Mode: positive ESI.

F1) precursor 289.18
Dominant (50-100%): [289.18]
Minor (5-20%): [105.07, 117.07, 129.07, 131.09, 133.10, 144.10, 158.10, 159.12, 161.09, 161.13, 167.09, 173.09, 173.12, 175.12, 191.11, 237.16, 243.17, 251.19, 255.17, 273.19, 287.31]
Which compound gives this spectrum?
Tentative composition C18H25O3+. Elutes at 237 s.

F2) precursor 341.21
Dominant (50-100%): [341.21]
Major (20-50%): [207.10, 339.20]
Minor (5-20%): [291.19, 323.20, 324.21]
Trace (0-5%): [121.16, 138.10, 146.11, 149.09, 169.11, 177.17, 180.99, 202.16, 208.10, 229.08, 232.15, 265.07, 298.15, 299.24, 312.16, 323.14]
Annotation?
Tentative composition C20H30NaO3+. This ion alone may not settle the call. Elutes at 238 s.

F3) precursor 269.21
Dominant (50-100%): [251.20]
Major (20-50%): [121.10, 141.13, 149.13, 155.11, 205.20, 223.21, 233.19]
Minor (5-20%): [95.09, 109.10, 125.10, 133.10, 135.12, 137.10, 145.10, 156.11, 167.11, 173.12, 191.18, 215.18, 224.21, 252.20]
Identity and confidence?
Tentative composition C16H29O3+. (p = 0.87). Elutes at 242 s.

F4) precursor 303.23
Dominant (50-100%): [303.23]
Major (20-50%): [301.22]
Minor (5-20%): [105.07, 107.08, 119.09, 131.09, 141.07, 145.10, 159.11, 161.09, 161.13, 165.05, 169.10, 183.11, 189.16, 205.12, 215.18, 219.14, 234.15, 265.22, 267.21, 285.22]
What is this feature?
Tentative composition C20H31O2+. Elutes at 252 s.

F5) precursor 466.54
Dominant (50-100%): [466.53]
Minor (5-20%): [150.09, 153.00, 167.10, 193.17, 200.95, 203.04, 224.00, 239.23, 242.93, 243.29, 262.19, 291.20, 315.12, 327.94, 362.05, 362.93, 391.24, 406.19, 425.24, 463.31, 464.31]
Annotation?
Tentative composition C32H68N+. This scan alone may not settle the call. Elutes at 275 s.

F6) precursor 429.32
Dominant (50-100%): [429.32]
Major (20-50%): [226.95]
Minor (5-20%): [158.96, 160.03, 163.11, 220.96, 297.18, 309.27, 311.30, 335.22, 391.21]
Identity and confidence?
Tentative composition C24H45O6+. This ion alone may not settle the call. Elutes at 276 s.

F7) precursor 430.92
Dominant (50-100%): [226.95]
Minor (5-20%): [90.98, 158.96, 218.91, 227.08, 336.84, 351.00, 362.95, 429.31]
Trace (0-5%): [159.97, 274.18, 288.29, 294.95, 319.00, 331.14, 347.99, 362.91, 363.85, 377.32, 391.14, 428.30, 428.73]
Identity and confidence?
Reads as inorganic or metal-containing ion. (p = 0.80). Elutes at 388 s.

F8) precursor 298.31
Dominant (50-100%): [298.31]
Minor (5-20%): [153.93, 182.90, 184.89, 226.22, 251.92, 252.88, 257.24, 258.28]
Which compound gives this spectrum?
Tentative composition C19H40NO+. Elutes at 417 s.

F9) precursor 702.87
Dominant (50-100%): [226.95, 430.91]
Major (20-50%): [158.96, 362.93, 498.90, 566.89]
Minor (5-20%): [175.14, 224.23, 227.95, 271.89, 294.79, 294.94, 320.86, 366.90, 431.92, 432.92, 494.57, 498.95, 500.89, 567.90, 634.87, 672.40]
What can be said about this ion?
Probably not a sample metabolite as such: salt cluster ion, C10H6O16F6Na9+. (p = 0.91). Elutes at 443 s.

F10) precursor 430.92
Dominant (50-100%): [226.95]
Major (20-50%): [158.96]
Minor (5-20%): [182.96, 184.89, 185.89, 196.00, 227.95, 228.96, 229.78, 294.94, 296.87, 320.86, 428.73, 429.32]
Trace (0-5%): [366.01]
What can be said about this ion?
Reads as inorganic or metal-containing ion. This scan alone may not settle the call. (p = 0.58). Elutes at 450 s.

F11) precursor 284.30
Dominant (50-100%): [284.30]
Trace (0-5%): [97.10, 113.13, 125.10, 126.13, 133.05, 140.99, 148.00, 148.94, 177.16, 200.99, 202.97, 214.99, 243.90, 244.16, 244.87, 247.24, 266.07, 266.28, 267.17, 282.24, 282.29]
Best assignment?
Tentative composition C18H38NO+. This scan alone may not settle the call. Elutes at 455 s.

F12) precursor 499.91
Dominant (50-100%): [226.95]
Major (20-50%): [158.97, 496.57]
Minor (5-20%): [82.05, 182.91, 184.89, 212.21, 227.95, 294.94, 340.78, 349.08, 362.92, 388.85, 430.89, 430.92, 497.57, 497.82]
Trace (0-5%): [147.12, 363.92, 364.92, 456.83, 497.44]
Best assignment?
Reads as inorganic or metal-containing ion. (p = 0.80). Elutes at 461 s.

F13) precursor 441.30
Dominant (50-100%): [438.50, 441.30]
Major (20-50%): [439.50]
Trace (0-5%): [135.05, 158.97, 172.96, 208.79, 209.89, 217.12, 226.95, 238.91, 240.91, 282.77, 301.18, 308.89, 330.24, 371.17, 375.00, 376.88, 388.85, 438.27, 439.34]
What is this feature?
Tentative composition C26H42NaO4+. Elutes at 476 s.

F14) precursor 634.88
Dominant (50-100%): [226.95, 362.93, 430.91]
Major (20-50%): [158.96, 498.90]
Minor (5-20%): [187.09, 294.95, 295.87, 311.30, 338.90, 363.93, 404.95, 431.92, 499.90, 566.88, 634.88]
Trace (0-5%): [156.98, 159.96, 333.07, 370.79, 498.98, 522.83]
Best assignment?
Reads as inorganic or metal-containing ion. (p = 0.80). Elutes at 478 s.

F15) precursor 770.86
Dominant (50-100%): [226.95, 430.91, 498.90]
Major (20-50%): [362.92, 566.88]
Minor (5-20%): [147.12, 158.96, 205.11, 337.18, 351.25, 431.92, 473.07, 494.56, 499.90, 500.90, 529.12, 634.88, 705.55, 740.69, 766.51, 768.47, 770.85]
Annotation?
Probably not a sample metabolite as such: salt cluster ion, C11H7O18F6Na10+. This scan alone may not settle the call. (p = 0.81). Elutes at 503 s.

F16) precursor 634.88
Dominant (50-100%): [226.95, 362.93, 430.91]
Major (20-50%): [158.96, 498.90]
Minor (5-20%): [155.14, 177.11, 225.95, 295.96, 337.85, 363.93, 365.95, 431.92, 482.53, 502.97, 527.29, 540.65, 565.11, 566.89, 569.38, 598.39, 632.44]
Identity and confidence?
Reads as inorganic or metal-containing ion. (p = 0.80). Elutes at 510 s.

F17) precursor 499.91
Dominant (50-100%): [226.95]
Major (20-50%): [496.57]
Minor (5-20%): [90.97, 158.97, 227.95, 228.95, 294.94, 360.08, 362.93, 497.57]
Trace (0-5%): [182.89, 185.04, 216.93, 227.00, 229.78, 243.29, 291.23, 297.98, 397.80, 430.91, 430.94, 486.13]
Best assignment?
Reads as inorganic or metal-containing ion. (p = 0.80). Elutes at 534 s.

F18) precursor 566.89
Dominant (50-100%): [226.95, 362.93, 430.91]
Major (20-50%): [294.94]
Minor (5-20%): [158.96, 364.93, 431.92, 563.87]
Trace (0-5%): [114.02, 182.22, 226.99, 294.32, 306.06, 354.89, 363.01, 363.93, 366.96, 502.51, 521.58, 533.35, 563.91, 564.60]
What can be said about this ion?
Reads as inorganic or metal-containing ion. (p = 0.80). Elutes at 535 s.

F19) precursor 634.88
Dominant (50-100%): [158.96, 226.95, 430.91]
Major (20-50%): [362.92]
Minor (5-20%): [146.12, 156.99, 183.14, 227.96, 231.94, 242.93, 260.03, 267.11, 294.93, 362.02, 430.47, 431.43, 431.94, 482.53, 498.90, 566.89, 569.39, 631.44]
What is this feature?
Reads as inorganic or metal-containing ion. (p = 0.80). Elutes at 542 s.

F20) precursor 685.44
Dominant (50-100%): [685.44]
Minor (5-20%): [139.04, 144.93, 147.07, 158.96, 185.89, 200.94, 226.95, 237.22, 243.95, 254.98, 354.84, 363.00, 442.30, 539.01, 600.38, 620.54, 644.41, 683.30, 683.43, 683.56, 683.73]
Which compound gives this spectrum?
Tentative composition C42H63NaO4P+. This ion alone may not settle the call. Elutes at 548 s.

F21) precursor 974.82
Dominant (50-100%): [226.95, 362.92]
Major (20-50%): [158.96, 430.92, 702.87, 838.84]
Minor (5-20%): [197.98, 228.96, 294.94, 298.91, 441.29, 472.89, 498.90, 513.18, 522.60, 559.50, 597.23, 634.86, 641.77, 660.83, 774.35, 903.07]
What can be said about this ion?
Tentative composition C63H108NO6+. Elutes at 577 s.

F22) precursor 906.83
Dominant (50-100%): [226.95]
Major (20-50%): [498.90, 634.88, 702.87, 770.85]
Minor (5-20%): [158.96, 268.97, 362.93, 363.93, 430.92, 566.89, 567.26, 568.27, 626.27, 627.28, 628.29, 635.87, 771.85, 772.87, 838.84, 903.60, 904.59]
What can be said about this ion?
Probably not a sample metabolite as such: salt cluster ion, C13H13O26Na14+. (p = 0.64). Elutes at 602 s.

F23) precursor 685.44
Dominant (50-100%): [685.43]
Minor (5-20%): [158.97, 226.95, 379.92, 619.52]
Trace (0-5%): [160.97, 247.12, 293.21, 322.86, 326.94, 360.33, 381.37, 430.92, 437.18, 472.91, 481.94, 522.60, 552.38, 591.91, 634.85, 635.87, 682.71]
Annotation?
Tentative composition C42H63NaO4P+. This ion alone may not settle the call. Elutes at 613 s.

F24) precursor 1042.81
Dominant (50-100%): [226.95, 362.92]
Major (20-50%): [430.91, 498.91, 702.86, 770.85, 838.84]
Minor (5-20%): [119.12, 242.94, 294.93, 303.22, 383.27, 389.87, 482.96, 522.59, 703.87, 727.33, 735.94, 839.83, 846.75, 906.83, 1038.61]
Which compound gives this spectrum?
Tentative composition C64H109NNaO8+. This ion alone may not settle the call. Elutes at 666 s.

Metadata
Sample origin: Cyanobacteria
Instrument: maXis
Preparation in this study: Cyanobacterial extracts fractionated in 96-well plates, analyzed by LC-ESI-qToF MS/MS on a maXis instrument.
Method: LC-ESI-qToF MS/MS, maXis
Data set: Cyanobacteria
